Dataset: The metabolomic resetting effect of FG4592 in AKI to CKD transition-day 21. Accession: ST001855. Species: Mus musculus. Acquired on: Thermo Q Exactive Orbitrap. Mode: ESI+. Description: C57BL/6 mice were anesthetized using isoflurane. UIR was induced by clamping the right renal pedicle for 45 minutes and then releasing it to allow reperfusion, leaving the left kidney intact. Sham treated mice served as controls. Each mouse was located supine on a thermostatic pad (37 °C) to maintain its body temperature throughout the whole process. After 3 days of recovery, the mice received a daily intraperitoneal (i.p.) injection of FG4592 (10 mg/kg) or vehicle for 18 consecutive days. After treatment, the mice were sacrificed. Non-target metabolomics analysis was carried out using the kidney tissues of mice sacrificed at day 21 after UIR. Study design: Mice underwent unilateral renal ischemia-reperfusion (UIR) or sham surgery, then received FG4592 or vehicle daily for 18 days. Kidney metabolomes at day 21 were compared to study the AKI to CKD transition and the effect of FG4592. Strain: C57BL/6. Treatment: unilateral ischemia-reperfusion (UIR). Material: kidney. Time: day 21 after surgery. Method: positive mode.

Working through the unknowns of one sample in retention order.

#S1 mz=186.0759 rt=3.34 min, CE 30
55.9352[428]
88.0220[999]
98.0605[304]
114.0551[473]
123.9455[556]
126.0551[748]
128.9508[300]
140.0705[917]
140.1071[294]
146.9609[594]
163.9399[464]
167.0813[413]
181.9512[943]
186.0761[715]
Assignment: Tentative composition C8H12NO4+. The spectrum may be mixed.

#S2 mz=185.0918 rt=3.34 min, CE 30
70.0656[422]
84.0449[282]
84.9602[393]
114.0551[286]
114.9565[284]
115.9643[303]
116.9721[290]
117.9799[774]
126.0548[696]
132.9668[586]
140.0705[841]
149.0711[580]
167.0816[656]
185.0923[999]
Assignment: Tentative composition C8H13N2O3+. Estimated probability 0.77. The spectrum may be mixed.
Assigned peaks: 70.0656 = C4H8N+; 84.0449 = C4H6NO+; 114.0551 = C5H8NO2+ loss of C3H5NO; 126.0548 = C6H8NO2+ loss of C2H5NO; 140.0705 = C7H10NO2+ loss of CH3NO; 149.0711 = C8H9N2O+ loss of 2 H2O; 167.0816 = C8H11N2O2+ loss of H2O; 185.0923 = C8H13N2O3+ precursor

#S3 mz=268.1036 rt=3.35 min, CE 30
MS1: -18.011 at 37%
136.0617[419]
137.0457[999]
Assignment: Ion C10H14N5O4+, likely [M+H]+ of C10H13N5O4; structure open. Estimated probability 0.86.
Assigned peaks: 136.0617 = C5H6N5+; 137.0457 = C5H5N4O+
Candidates for C10H13N5O4 [M+H]+, with the chance of each: Adenosine, Nc1ncnc2c1ncn2C1OC(CO)C(O)C1O (0.30); not listed (0.70)
